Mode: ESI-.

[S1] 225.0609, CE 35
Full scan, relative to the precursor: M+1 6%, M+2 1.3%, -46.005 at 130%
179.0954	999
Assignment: Ion formula probably C7H13O8-. A better scan would help confirm this. Much of the strong signal is not assigned to this ion. Retention 41.1 min.

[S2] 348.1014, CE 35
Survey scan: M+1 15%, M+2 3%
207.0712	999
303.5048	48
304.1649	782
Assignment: Ion formula probably C16H18N3O4S-. A better scan would help confirm this. Retention 41.1 min.

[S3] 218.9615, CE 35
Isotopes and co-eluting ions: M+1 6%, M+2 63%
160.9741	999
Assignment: Ion formula probably C8H5Cl2O3-. A better scan would help confirm this. Much of the strong signal is not assigned to this ion. Retention 41.0 min.

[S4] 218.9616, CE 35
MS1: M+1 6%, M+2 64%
160.9566	999	C6H3Cl2O- (C2H2O2 lost)
Assignment: Composition C8H5Cl2O3-; not identified further. Class: Benzene and substituted derivatives. Retention 41.1 min.

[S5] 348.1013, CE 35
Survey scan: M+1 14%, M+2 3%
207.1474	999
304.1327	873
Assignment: Ion formula probably C16H18N3O4S-. A better scan would help confirm this. Much of the strong signal is not assigned to this ion. Retention 41.1 min.

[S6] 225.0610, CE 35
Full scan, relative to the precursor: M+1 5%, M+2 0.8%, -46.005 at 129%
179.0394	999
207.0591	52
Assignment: Ion formula probably C7H13O8-. A better scan would help confirm this. Much of the strong signal is not assigned to this ion. Retention 41.2 min.

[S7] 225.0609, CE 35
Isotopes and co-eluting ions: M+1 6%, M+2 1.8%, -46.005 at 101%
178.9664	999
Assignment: Ion formula probably C7H13O8-. A better scan would help confirm this. Much of the strong signal is not assigned to this ion. Retention 41.2 min.

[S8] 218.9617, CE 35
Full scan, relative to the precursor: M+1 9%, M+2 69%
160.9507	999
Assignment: Ion formula probably C8H5Cl2O3-. Much of the strong signal is not assigned to this ion. Retention 41.2 min.

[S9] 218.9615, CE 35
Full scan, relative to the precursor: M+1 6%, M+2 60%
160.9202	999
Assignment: Composition C8H5Cl2O3-; not identified further. A better scan would help confirm this. Much of the strong signal is not assigned to this ion. Retention 41.1 min.

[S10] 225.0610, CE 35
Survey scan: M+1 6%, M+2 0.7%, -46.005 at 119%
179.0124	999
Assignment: Ion formula probably C7H13O8-. A better scan would help confirm this. Much of the strong signal is not assigned to this ion. Retention 41.1 min.

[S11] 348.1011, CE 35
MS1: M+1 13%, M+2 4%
207.0586	999	C10H11N2OS-
304.0647	835	C15H14NO4S- (CH4N2 lost)
Assignment: Tentatively Ampicillin, CC1(C)SC2C(NC(=O)C(N)c3ccccc3)C(=O)N2C1C(=O)O or a related isomer (C16H19N3O4S, [M-H]-). A better scan would help confirm this. Retention 41.1 min.
Ranked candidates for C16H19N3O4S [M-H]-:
0.68 Ampicillin, CC1(C)SC2C(NC(=O)C(N)c3ccccc3)C(=O)N2C1C(=O)O
0.03 Penicillin T, CC1(C)SC2C(NC(=O)Cc3ccc(N)cc3)C(=O)N2C1C(=O)O
0.29 other

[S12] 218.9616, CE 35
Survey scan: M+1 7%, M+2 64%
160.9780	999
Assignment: Ion formula probably C8H5Cl2O3-. Much of the strong signal is not assigned to this ion. Retention 41.1 min.

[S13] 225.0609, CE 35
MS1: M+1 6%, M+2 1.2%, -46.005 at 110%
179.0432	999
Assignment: Ion formula probably C7H13O8-. A better scan would help confirm this. Much of the strong signal is not assigned to this ion. Retention 41.2 min.

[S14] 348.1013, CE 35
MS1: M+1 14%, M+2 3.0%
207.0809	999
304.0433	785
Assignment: Ion formula probably C16H18N3O4S-. A better scan would help confirm this. Retention 41.2 min.

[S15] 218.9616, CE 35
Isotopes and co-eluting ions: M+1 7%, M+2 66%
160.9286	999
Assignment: Ion formula probably C8H5Cl2O3-. A better scan would help confirm this. Much of the strong signal is not assigned to this ion. Retention 41.2 min.

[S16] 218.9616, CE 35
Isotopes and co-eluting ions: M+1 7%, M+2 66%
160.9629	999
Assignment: Composition C8H5Cl2O3-; not identified further. A better scan would help confirm this. Much of the strong signal is not assigned to this ion. Retention 41.2 min.

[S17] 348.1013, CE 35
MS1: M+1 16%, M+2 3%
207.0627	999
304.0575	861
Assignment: Ion formula probably C16H18N3O4S-. A better scan would help confirm this. Much of the strong signal is not assigned to this ion. Retention 41.3 min.

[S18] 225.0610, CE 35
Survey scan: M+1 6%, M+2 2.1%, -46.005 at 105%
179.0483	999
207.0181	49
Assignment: Ion formula probably C7H13O8-. A better scan would help confirm this. Much of the strong signal is not assigned to this ion. Retention 41.2 min.

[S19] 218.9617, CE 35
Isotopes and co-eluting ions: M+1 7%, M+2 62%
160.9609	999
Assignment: Composition C8H5Cl2O3-; not identified further. Much of the strong signal is not assigned to this ion. Retention 41.2 min.

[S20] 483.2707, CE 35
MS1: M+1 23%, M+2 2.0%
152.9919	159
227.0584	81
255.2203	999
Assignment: Ion formula probably C22H44O9P-. A better scan would help confirm this. Much of the strong signal is not assigned to this ion. Retention 41.1 min.

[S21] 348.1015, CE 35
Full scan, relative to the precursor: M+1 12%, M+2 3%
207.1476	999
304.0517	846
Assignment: Ion formula probably C16H18N3O4S-. A better scan would help confirm this. Much of the strong signal is not assigned to this ion. Retention 41.2 min.

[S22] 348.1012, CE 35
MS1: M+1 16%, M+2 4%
207.0422	999	C9H7N2O4-
304.1227	835
Assignment: Tentatively Ampicillin, CC1(C)SC2C(NC(=O)C(N)c3ccccc3)C(=O)N2C1C(=O)O or a related isomer (C16H19N3O4S, [M-H]-). A better scan would help confirm this. Retention 41.1 min.
Ranked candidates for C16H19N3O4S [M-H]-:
0.68 Ampicillin, CC1(C)SC2C(NC(=O)C(N)c3ccccc3)C(=O)N2C1C(=O)O
0.03 Penicillin T, CC1(C)SC2C(NC(=O)Cc3ccc(N)cc3)C(=O)N2C1C(=O)O
0.29 other

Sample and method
Listed for the study as a whole: Jatropha curcas, blank sample
MS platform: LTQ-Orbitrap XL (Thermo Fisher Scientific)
Sample: dev stage: stage 3; isolate: KDRI2022_SE15_JC0003; tissue: fruit; organism: Jatropha curcas
Title: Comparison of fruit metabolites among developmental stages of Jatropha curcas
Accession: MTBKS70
